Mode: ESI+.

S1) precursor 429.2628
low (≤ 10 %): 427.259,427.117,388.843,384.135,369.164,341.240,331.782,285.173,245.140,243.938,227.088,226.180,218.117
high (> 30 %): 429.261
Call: Composition C24H38NaO5+; not identified further. Another ion of the same compound would help confirm this. RT = 3.5 min

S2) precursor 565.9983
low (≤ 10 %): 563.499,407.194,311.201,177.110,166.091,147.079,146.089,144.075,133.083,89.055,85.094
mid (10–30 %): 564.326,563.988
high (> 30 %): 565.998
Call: Small ions: 144.075 C5H10N3O2+. No formula scored well. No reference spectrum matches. RT = 4.6 min

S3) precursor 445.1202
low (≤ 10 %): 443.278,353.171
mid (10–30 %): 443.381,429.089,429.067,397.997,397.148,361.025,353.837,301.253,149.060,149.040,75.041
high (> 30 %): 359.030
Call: Likely siloxane background ion. A better scan would help confirm this. Confidence 0.93. RT = 6.1 min

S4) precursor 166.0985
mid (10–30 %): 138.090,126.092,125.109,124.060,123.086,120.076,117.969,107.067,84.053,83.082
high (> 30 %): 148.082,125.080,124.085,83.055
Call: No formula scored well. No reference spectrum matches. RT = 7.5 min

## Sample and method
Source: Homo sapiens
Acquired on: maXis
Clinical group: healthy
Material: feces
Project: DrugMetabolism
